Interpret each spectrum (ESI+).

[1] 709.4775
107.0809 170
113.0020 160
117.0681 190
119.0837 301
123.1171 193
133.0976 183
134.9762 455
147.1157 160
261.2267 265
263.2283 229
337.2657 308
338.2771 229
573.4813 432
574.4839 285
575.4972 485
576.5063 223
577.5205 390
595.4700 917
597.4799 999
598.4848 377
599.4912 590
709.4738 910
Ion formula probably C40H70O8P+. This scan alone may not settle the call. Estimated probability 0.59. It comes off at 7.6 min.
Peak formulas, by exact mass: 709.4738 C40H70O8P+ (precursor) | 577.5205 C37H69O4+ | 147.1157 C11H15+ | 123.1171 C9H15+ | 119.0837 C9H11+ | 117.0681 C9H9+
Chance of each structure for C40H69O8P [M+H]+: CCC=CCC=CCC=CCCCCCCCC(=O)OC(COC(=O)CCCCCCCC=CCC=CCCCCC)COP(=O)(O)OC: 0.11 | CCC=CCC=CCC=CCC=CCCCCCCCCC(=O)OC(COC(=O)CCCCCCCC=CCCCC)COP(=O)(O)OC: 0.08 | CCC=CCC=CCC=CCCCCCC(=O)OC(COC(=O)CCCCCCCCCC=CCC=CCCCCC)COP(=O)(O)OC: 0.03 | CCC=CCC=CCC=CCC=CCCCCC(=O)OC(COC(=O)CCCCCCCC=CCCCCCCCC)COP(=O)(O)OC: 0.03 | other: 0.75

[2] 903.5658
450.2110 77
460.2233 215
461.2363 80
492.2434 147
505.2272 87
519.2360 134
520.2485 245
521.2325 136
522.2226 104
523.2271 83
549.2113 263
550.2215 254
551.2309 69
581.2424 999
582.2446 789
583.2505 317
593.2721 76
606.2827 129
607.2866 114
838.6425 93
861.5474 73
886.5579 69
Ion formula probably C55H75N4O7+. The call may need more than this one scan. Estimated probability 0.52. It comes off at 10.1 min.
Peak formulas, by exact mass: 861.5474 C53H73N4O6+ loss of C2H2O | 607.2866 C36H39N4O5+ | 606.2827 C38H40NO6+ | 593.2721 C35H37N4O5+ | 582.2446 C35H36NO7+ | 581.2424 C33H33N4O6+ | 551.2309 C32H31N4O5+ | 550.2215 C34H32NO6+ | 549.2113 C32H29N4O5+ | 523.2271 C31H31N4O4+ | 520.2485 C34H34NO4+ | 505.2272 C29H33N2O6+ | 450.2110 C29H28N3O2+

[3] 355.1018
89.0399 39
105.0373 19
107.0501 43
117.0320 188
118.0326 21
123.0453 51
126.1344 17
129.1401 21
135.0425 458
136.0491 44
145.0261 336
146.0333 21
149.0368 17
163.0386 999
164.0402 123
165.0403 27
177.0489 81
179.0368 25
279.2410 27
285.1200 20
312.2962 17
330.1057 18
[M+H]+ of C16H18O9, probably Chlorogenic Acid, O=C(C=Cc1ccc(O)c(O)c1)OC1CC(O)(C(=O)O)CC(O)C1O. Estimated probability 0.84. It comes off at 1.8 min.
Peak formulas, by exact mass: 163.0386 C9H7O3+ caffeoyl acylium | 145.0261 C9H5O2+ | 135.0425 C8H7O2+ from *C=Cc1ccc(O)c(O)c1 | 123.0453 C7H7O2+ | 117.0320 C8H5O+ | 107.0501 C7H7O+
Chance of each structure for C16H18O9 [M+H]+: Chlorogenic Acid, O=C(C=Cc1ccc(O)c(O)c1)OC1CC(O)(C(=O)O)CC(O)C1O: 0.84 | Cryptochlorogenic acid, O=C(C=Cc1ccc(O)c(O)c1)OC1C(O)CC(O)(C(=O)O)CC1O: 0.04 | other: 0.12

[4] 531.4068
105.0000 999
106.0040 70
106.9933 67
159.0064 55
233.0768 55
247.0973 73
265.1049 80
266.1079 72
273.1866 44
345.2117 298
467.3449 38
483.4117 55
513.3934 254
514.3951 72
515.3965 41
Likely CCCCCCCCCCCCOC(=O)CCSCCC(=O)OCCCCCCC(O)CCCCC or a close isomer (C30H58O5S, [M+H]+). Estimated probability 0.80. It comes off at 8.6 min.
Peak formulas, by exact mass: 513.3934 C30H57O4S+ loss of H2O | 105.0000 C3H5O2S+
Chance of each structure for C30H58O5S [M+H]+: CCCCCCCCCCCCOC(=O)CCSCCC(=O)OCCCCCCC(O)CCCCC: 0.26 | Didodecyl 3,3'-sulphinylbispropionate, CCCCCCCCCCCCOC(=O)CC[S+]([O-])CCC(=O)OCCCCCCCCCCCC: 0.09 | CCCCCCCCCCCCOC(=O)CCSCC(O)C(=O)OCCCCCCCCCCCC: 0.06 | CCCCCCCCCCCCOC(=O)CCSCCC(=O)OCC(O)CCCCCCCCCC (in silico): 0.05 | other: 0.54

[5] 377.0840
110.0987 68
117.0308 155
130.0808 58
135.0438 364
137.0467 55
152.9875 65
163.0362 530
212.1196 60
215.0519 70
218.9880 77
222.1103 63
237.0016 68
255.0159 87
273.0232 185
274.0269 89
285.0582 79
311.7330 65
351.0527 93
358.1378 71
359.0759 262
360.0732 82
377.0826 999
Ion formula probably C16H18NaO9+. This scan alone may not settle the call. Estimated probability 0.80. It comes off at 1.6 min.
Peak formulas, by exact mass: 377.0826 C16H18NaO9+ (precursor) | 359.0759 C16H16NaO8+ loss of H2O | 135.0438 C8H7O2+ | 117.0308 C6H6NaO+
Chance of each structure for C16H18O9 [M+Na]+: Chlorogenic Acid, O=C(C=Cc1ccc(O)c(O)c1)OC1CC(O)(C(=O)O)CC(O)C1O: 0.08 | O=COC1(O)CC(O)C(OC(=O)C=Cc2ccc(O)c(O)c2)C(O)C1: 0.04 | 1-Caffeoylquinic acid, O=C(C=Cc1ccc(O)c(O)c1)OC1(C(=O)O)CC(O)C(O)C(O)C1: 0.03 | O=C(C=Cc1ccc(O)c(O)c1)OC1CC(O)CC(O)(C(=O)O)C1O: 0.03 | other: 0.82

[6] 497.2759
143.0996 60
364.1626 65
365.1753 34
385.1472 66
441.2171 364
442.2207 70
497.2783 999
Tentatively bis(2,4-ditert-butylphenyl) hydrogen phosphate, CC(C)(C)c1ccc(OP(=O)(O)Oc2ccc(C(C)(C)C)cc2C(C)(C)C)c(C(C)(C)C)c1 (C28H43O4P, [M+Na]+). Another ion of the same compound would help confirm this. Estimated probability 0.52. It comes off at 6.6 min.
Peak formulas, by exact mass: 497.2783 C28H43NaO4P+ (precursor) | 441.2171 C24H35NaO4P+ loss of C4H8 | 385.1472 C20H27NaO4P+

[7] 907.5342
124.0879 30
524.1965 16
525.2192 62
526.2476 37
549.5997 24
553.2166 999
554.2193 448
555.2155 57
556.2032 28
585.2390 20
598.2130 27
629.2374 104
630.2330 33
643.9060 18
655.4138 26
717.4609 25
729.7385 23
Likely formula C55H72N4O6 ([M+Na]+, ion C55H72N4NaO6+). Another ion of the same compound would help confirm this. Estimated probability 0.78. It comes off at 11.1 min.

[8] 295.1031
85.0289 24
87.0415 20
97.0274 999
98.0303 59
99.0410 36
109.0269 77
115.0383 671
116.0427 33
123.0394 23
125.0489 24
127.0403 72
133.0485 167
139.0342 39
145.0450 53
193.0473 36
Ion formula C11H19O9+; adduct and structure open. This scan alone may not settle the call. Estimated probability 0.98. It comes off at 2.8 min.
Peak formulas, by exact mass: 133.0485 C5H9O4+ | 115.0383 C5H7O3+ | 109.0269 C6H5O2+ | 97.0274 C5H5O2+
Chance of each structure for C11H20O10 [M+H-H2O]+: Vicianose, OC1COC(OCC2OC(O)C(O)C(O)C2O)C(O)C1O: 0.13 | O=CC(O)C(O)C(O)COC1OC(CO)C(O)C(O)C1O: 0.03 | other: 0.84

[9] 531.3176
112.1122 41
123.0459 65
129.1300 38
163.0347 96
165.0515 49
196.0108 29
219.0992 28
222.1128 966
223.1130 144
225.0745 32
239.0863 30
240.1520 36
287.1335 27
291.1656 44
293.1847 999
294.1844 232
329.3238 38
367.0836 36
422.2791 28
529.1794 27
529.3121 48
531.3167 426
[M+H]+ of C28H42N4O6, probably Kukoamine A, O=C(CCc1ccc(O)c(O)c1)NCCCNCCCCNCCCNC(=O)CCc1ccc(O)c(O)c1. Estimated probability 0.80. It comes off at 1.5 min.
Peak formulas, by exact mass: 294.1844 C20H24NO+ | 293.1847 C16H25N2O3+ from *CCCCNCCCNC(=O)CCc1ccc(O)c(O)c1 | 223.1130 C16H15O+ | 222.1128 C12H16NO3+ from *CCCNC(=O)CCc1ccc(O)c(O)c1 | 163.0347 C4H7N2O5+ | 112.1122 C7H14N+
Chance of each structure for C28H42N4O6 [M+H]+: Kukoamine A, O=C(CCc1ccc(O)c(O)c1)NCCCNCCCCNCCCNC(=O)CCc1ccc(O)c(O)c1: 0.80 | Kukoamine B, NCCCN(CCCCNCCCNC(=O)CCc1ccc(O)c(O)c1)C(=O)CCc1ccc(O)c(O)c1: 0.14 | other: 0.06

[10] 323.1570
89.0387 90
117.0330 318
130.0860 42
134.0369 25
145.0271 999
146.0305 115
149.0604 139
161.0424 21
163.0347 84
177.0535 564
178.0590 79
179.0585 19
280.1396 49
Likely formula C16H22N2O5 ([M+H]+, ion C16H23N2O5+). Estimated probability 0.89. It comes off at 1.2 min.
Peak formulas, by exact mass: 177.0535 C10H9O3+ | 163.0347 C4H7N2O5+ | 149.0604 C9H9O2+ | 145.0271 C9H5O2+ | 130.0860 C6H12NO2+ | 117.0330 C8H5O+ | 89.0387 C7H5+

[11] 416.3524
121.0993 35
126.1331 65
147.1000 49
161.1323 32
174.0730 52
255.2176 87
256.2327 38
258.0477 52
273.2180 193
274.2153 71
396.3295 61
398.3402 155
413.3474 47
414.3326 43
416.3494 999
Tentatively Tomatidine, CC1CCC2(NC1)OC1CC3C4CCC5CC(O)CCC5(C)C4CCC3(C)C1C2C or a related isomer (C27H45NO2, [M+H]+). Estimated probability 0.58. It comes off at 3.9 min.
Peak formulas, by exact mass: 416.3494 C27H46NO2+ (precursor) | 398.3402 C27H44NO+ loss of H2O | 274.2153 C18H28NO+ | 273.2180 C19H29O+ | 161.1323 C12H17+ | 121.0993 C9H13+
Chance of each structure for C27H45NO2 [M+H]+: Tomatidine, CC1CCC2(NC1)OC1CC3C4CCC5CC(O)CCC5(C)C4CCC3(C)C1C2C: 0.34 | Teinemine, CC1CCC(C(C)C2C(O)CC3C4CC=C5CC(O)CCC5(C)C4CCC32C)NC1: 0.04 | C=C(CN)CCC1OC2CC3C4CCC5CC(O)CCC5(C)C4CCC3(C)C2C1C: 0.03 | other: 0.59

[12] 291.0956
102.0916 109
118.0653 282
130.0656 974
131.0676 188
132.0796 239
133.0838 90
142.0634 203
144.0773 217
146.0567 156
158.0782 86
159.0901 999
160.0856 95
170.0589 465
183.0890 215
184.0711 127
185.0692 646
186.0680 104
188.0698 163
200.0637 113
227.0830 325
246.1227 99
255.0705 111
Tentatively Malonyltryptophan, O=C(O)CC(=O)NC(Cc1c[nH]c2ccccc12)C(=O)O (C14H14N2O5, [M+H]+). Estimated probability 0.64. It comes off at 2.0 min.
Peak formulas, by exact mass: 188.0698 C11H10NO2+ | 185.0692 C11H9N2O+ | 183.0890 C12H11N2+ | 170.0589 C11H8NO+ | 159.0901 C10H11N2+ | 142.0634 C10H8N+ | 132.0796 C9H10N+ | 130.0656 C9H8N+ | 118.0653 C8H8N+
Chance of each structure for C14H14N2O5 [M+H]+: Malonyltryptophan, O=C(O)CC(=O)NC(Cc1c[nH]c2ccccc12)C(=O)O: 0.64 | other: 0.36

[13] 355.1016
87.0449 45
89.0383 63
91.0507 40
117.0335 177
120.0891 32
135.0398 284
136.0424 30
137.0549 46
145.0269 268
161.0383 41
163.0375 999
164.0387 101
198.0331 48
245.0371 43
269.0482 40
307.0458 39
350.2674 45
[M+H]+ of C16H18O9, probably Chlorogenic Acid, O=C(C=Cc1ccc(O)c(O)c1)OC1CC(O)(C(=O)O)CC(O)C1O. Estimated probability 0.84. It comes off at 1.0 min.
Peak formulas, by exact mass: 163.0375 C9H7O3+ caffeoyl acylium | 145.0269 C9H5O2+ | 117.0335 C8H5O+ | 89.0383 C7H5+ | 87.0449 C4H7O2+
Chance of each structure for C16H18O9 [M+H]+: Chlorogenic Acid, O=C(C=Cc1ccc(O)c(O)c1)OC1CC(O)(C(=O)O)CC(O)C1O: 0.84 | Cryptochlorogenic acid, O=C(C=Cc1ccc(O)c(O)c1)OC1C(O)CC(O)(C(=O)O)CC1O: 0.04 | other: 0.12

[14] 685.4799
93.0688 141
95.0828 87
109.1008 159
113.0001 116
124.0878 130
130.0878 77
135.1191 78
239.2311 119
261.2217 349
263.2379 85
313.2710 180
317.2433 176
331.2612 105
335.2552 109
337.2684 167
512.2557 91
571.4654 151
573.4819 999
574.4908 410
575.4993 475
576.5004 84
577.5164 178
Tentatively CCC=CCC=CCC=CCCCCCCCC(=O)OC(COC(=O)CCCCCCCCCCCCCCC)COP(=O)(O)OC or a related isomer (C38H69O8P, [M+H]+). Class: Glycerophospholipids. Estimated probability 0.56. It comes off at 8.3 min.
Peak formulas, by exact mass: 577.5164 C37H69O4+ | 575.4993 C37H67O4+ | 337.2684 C21H37O3+ | 335.2552 C21H35O3+ | 331.2612 C22H35O2+ | 317.2433 C21H33O2+ | 313.2710 C19H37O3+ | 263.2379 C18H31O+ | 261.2217 C18H29O+ | 113.0001 CH6O4P+ | 109.1008 C8H13+ | 93.0688 C7H9+
Chance of each structure for C38H69O8P [M+H]+: CCC=CCC=CCC=CCCCCCCCC(=O)OC(COC(=O)CCCCCCCCCCCCCCC)COP(=O)(O)OC: 0.56 | CCC=CCC=CCC=CCCCCCCCCCC(=O)OC(COC(=O)CCCCCCCCCCCCC)COP(=O)(O)OC: 0.04 | other: 0.40

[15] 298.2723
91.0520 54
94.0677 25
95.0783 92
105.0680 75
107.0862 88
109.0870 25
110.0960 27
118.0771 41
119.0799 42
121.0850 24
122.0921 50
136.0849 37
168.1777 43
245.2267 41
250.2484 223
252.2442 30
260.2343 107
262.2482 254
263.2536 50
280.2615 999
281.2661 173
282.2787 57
A weak lead: SPB 18:2;O2, C18H35NO2, [M+H]+. Estimated probability 0.60. It comes off at 4.7 min.
Peak formulas, by exact mass: 280.2615 C18H34NO+ loss of H2O | 245.2267 C18H29+ loss of 2 H2O + NH3 | 107.0862 C8H11+ | 105.0680 C8H9+ | 91.0520 C7H7+

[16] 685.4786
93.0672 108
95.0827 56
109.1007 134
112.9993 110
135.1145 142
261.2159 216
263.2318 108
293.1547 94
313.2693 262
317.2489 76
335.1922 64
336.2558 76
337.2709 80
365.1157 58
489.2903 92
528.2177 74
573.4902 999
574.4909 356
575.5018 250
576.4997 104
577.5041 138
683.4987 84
Likely CCC=CCC=CCC=CCCCCCCCC(=O)OC(COC(=O)CCCCCCCCCCCCCCC)COP(=O)(O)OC or a close isomer (C38H69O8P, [M+H]+). Class: Glycerophospholipids. Estimated probability 0.85. It comes off at 6.2 min.
Peak formulas, by exact mass: 575.5018 C37H67O4+ | 573.4902 C37H65O4+ | 489.2903 C25H46O7P+ | 337.2709 C21H37O3+ | 317.2489 C21H33O2+ | 313.2693 C19H37O3+ | 135.1145 C10H15+ | 112.9993 CH6O4P+ | 109.1007 C8H13+
Chance of each structure for C38H69O8P [M+H]+: CCC=CCC=CCC=CCCCCCCCC(=O)OC(COC(=O)CCCCCCCCCCCCCCC)COP(=O)(O)OC: 0.20 | CCCCC=CCCCCCCCC(=O)OCC(COP(=O)(O)OC)OC(=O)CCCCCCCCCC=CCC=CCCCCC: 0.08 | CCCCC=CCC=CCCCCCCCC(=O)OC(COC(=O)CCCCCCCC=CCCCCCCC)COP(=O)(O)OC: 0.04 | CCCCCC=CCCCCCCCC(=O)OCC(COP(=O)(O)OC)OC(=O)CCCCCCCC=CCC=CCCCCCC: 0.04 | CCC=CCC=CCC=CCCCCCCCC(=O)OCC(COP(=O)(O)OC)OC(=O)CCCCCCCCCCCCCCC (in silico): 0.03 | other: 0.61

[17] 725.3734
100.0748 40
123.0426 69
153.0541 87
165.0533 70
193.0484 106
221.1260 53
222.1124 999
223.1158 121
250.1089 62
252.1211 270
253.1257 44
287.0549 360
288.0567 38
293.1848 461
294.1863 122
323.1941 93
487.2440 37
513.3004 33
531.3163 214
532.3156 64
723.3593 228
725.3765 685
Ion formula probably C38H53N4O10+. Estimated probability 0.55. It comes off at 2.3 min.
Peak formulas, by exact mass: 725.3765 C38H53N4O10+ (precursor) | 293.1848 C16H25N2O3+ | 252.1211 C13H18NO4+ | 222.1124 C12H16NO3+ | 221.1260 C12H17N2O2+ | 165.0533 C9H9O3+ | 153.0541 C8H9O3+ | 123.0426 C7H7O2+ | 100.0748 C5H10NO+

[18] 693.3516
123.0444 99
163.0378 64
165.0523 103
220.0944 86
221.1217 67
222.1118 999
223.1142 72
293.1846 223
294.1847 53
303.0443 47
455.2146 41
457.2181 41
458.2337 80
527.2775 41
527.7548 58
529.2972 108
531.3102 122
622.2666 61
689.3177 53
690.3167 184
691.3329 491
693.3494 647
[M+H]+ of C37H48N4O9, probably O=C(C=Cc1ccc(O)c(O)c1)NCCCN(CCCCNCCCNC(=O)CCc1ccc(O)c(O)c1)C(=O)CCc1ccc(O)c(O)c1. Estimated probability 0.70. It comes off at 2.4 min.
Peak formulas, by exact mass: 693.3494 C37H49N4O9+ (precursor) | 622.2666 C33H40N3O9+ loss of C4H9N | 294.1847 C20H24NO+ | 293.1846 C16H25N2O3+ from *CCCCNCCCNC(=O)CCc1ccc(O)c(O)c1 | 222.1118 C12H16NO3+ | 221.1217 C7H17N4O4+ | 220.0944 C12H14NO3+ | 163.0378 C9H7O3+ caffeoyl acylium | 123.0444 C7H7O2+ from *Cc1ccc(O)c(O)c1
Chance of each structure for C37H48N4O9 [M+H]+: O=C(C=Cc1ccc(O)c(O)c1)NCCCN(CCCCNCCCNC(=O)CCc1ccc(O)c(O)c1)C(=O)CCc1ccc(O)c(O)c1: 0.70 | other: 0.30

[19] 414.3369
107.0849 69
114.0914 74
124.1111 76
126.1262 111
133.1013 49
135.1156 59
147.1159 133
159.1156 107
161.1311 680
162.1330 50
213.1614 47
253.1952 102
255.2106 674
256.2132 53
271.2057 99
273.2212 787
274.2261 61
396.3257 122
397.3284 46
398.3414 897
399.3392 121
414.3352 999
Ion formula C27H44NO2+; adduct and structure open. Estimated probability 1.00. It comes off at 2.8 min.
Peak formulas, by exact mass: 414.3352 C27H44NO2+ (precursor) | 396.3257 C27H42NO+ loss of H2O | 273.2212 C19H29O+ | 271.2057 C19H27O+ | 255.2106 C19H27+ | 253.1952 C19H25+ | 213.1614 C16H21+ | 161.1311 C12H17+ | 159.1156 C12H15+ | 147.1159 C11H15+ | 135.1156 C10H15+ | 133.1013 C10H13+ | 126.1262 C8H16N+ | 124.1111 C8H14N+ | 114.0914 C6H12NO+ | 107.0849 C8H11+

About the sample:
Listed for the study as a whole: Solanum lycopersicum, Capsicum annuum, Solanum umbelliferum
Acquired on: micrOTOF-Q II
Study design: Untargeted LC-MS/MS metabolomics of dissected aerial tissues of nightshade plants (tomato, pepper, bluewitch nightshade) to map metabolite distribution across plant parts for 3D ion maps. Tissue types such as leaf, stem, flower and fruit are compared.
Run details: extract: ethyl acetate:methanol:water 2:2:1
Project: 3D Nightshades MTQ
Repository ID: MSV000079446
